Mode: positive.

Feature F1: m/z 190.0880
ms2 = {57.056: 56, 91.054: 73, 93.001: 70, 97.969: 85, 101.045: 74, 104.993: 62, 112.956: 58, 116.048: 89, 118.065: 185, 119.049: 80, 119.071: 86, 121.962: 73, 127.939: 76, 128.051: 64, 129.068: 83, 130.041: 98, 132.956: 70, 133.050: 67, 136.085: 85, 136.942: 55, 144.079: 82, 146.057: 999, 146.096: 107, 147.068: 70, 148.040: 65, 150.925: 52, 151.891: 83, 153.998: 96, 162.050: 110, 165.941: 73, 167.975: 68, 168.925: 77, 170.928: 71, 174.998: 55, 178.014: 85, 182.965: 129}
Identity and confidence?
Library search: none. Formula: undetermined. By mass alone: 146.096 C10H12N+, 91.054 C7H7+. Retention time: 90 s.

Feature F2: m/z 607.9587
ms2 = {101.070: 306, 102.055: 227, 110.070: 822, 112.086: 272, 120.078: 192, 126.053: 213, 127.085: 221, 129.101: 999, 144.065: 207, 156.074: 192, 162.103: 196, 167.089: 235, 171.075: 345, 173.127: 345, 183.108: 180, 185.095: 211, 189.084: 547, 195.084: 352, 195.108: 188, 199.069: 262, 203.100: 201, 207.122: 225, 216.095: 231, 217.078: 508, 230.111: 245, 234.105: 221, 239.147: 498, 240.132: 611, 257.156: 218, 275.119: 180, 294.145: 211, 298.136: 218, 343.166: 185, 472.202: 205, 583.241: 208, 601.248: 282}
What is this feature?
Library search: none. Formula: undetermined. By mass alone: 102.055 C4H8NO2+, 101.070 C4H9N2O+. Retention time: 172 s.

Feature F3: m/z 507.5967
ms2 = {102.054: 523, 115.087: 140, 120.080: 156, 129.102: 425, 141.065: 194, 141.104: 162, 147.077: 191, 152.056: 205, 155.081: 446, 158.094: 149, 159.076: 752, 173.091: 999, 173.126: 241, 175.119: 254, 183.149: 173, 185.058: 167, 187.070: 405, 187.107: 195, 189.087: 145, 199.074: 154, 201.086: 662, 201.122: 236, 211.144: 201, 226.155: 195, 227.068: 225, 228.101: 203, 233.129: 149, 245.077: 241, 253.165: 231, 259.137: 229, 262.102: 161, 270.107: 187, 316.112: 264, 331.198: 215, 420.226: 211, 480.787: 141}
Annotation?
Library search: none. Formula: undetermined. By mass alone: 115.087 C5H11N2O+, 102.054 C4H8NO2+. Retention time: 203 s.

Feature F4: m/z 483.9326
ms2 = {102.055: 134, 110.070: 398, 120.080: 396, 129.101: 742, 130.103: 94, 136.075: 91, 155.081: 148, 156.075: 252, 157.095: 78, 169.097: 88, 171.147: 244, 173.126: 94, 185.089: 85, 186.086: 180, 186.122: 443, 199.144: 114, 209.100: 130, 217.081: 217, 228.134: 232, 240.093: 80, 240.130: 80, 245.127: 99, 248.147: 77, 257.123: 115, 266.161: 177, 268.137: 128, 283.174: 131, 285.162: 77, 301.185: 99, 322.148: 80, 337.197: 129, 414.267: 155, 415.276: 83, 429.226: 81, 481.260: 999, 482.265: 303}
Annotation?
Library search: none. Formula: undetermined. By mass alone: 102.055 C4H8NO2+. Retention time: 206 s.

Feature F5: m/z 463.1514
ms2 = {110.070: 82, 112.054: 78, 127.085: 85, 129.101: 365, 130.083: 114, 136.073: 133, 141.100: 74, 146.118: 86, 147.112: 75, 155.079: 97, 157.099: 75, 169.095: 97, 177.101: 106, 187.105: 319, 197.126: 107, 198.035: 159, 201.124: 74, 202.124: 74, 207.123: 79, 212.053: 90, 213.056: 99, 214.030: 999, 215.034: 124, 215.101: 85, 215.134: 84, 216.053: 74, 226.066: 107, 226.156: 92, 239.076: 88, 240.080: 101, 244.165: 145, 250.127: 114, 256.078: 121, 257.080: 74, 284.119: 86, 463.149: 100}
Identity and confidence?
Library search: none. Ranked ion formulas (unconfirmed): C22H27N2O7S+ 0.11. Retention time: 206 s.

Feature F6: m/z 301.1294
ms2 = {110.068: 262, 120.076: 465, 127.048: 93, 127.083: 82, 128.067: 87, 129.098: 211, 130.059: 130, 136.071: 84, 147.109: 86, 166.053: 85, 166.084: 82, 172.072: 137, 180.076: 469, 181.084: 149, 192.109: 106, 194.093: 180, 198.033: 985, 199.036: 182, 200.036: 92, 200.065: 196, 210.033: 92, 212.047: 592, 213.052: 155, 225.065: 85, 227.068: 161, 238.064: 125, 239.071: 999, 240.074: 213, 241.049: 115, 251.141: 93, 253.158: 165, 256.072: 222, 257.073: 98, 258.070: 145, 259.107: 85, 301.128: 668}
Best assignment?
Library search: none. Ranked ion formulas (unconfirmed): C15H17N4O3+ 0.12. Neutral losses: C2H7N to 256.072. Retention time: 219 s.

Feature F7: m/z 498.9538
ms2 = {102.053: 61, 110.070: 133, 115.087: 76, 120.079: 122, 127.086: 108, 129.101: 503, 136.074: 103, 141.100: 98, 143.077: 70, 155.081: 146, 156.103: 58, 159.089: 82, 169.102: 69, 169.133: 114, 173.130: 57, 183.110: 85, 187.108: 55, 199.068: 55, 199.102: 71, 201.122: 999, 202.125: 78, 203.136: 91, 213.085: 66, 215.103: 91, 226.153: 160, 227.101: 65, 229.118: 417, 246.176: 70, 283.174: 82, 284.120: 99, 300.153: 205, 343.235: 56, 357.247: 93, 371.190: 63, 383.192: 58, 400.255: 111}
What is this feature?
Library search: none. Formula: undetermined. By mass alone: 115.087 C5H11N2O+, 102.053 C4H8NO2+. Retention time: 224 s.

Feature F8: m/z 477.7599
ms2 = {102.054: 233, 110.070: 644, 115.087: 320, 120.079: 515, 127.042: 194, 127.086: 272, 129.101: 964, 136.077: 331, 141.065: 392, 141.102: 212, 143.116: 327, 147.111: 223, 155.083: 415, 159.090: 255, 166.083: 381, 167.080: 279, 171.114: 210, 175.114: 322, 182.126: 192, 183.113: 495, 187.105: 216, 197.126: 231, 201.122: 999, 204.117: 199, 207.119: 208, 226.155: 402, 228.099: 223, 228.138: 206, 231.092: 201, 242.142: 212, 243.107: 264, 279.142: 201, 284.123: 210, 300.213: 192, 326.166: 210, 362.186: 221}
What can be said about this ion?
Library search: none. Formula: undetermined. By mass alone: 115.087 C5H11N2O+, 102.054 C4H8NO2+. Retention time: 231 s.

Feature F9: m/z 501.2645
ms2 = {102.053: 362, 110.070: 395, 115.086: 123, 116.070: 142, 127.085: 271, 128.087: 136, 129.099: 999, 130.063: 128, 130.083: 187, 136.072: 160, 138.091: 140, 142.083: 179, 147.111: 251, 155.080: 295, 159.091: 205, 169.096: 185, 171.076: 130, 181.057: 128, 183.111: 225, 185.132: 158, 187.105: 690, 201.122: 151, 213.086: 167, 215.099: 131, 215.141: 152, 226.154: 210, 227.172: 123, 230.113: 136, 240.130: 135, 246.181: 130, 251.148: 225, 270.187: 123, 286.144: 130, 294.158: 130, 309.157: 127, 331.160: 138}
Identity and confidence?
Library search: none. Formula: undetermined. By mass alone: 116.070 C5H10NO2+, 115.086 C5H11N2O+, 102.053 C4H8NO2+. Retention time: 237 s.

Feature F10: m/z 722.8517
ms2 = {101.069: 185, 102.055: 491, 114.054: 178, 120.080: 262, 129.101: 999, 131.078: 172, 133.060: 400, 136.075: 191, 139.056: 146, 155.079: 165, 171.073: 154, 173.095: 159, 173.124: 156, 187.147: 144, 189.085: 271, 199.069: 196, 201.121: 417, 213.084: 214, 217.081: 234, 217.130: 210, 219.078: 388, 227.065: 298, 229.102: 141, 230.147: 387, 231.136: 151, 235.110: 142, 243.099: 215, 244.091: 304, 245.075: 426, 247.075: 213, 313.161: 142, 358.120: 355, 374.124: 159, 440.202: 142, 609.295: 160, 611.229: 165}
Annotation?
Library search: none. Formula: undetermined. By mass alone: 102.055 C4H8NO2+, 101.069 C4H9N2O+. Retention time: 253 s.

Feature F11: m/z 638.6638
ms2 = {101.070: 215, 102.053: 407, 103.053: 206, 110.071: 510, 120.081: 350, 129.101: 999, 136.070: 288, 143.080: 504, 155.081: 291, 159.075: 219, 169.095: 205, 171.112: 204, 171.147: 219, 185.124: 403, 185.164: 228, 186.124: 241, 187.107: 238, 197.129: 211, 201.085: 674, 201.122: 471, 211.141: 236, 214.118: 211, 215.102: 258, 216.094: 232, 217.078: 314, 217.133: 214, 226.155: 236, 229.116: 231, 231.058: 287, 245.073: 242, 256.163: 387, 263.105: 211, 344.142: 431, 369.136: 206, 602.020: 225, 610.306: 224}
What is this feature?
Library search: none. Formula: undetermined. By mass alone: 102.053 C4H8NO2+, 101.070 C4H9N2O+. Retention time: 254 s.

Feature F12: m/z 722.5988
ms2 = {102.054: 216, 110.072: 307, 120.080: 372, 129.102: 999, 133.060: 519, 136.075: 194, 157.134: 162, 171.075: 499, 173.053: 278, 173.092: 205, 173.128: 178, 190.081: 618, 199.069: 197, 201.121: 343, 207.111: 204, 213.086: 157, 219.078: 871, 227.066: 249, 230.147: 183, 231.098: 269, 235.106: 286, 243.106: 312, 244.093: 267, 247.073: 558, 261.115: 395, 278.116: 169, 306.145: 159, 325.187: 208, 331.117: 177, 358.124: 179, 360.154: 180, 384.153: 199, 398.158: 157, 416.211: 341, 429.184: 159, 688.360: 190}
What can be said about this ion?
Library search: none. Formula: undetermined. By mass alone: 173.053 C6H9N2O4+, 102.054 C4H8NO2+. Retention time: 254 s.

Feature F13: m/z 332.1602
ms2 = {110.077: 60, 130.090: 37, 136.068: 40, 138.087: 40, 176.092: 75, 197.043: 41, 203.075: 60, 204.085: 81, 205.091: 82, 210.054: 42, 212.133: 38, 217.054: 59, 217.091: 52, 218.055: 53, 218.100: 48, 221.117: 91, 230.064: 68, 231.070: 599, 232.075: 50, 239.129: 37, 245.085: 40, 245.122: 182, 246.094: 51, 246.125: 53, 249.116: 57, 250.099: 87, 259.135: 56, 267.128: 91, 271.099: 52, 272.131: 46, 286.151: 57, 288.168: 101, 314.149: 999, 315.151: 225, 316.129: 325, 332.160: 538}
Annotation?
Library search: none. Formula: undetermined. Neutral losses: H2O to 314.149, CO2 to 288.168. Retention time: 257 s.

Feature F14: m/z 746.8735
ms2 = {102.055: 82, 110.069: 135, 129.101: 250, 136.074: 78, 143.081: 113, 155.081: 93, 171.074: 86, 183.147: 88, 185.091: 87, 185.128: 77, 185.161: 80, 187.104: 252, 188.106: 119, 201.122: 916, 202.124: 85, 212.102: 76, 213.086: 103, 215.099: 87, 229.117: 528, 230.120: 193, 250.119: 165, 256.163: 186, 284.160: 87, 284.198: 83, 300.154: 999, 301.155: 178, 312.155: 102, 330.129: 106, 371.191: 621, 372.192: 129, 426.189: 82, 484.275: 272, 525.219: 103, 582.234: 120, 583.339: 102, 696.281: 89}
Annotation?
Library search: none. Formula: undetermined. By mass alone: 102.055 C4H8NO2+. Retention time: 269 s.

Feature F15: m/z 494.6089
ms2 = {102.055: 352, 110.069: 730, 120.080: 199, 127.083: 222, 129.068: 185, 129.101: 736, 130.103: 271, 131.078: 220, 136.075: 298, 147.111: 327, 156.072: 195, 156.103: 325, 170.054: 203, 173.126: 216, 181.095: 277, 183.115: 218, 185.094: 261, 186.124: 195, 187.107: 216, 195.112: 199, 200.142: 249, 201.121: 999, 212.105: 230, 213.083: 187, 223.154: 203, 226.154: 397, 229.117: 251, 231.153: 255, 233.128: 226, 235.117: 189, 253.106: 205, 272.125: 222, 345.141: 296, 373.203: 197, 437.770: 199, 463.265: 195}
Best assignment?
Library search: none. Formula: undetermined. By mass alone: 102.055 C4H8NO2+. Retention time: 271 s.

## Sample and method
Organism: Homo sapiens
Mass spectrometer: maXis
Study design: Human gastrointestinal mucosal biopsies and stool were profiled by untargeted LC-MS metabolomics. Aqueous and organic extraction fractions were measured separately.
Method: aqueous extract, maXis
Material: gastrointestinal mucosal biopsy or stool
Project: Human dataset
Keywords: Human, Gastrointestinal tract
MassIVE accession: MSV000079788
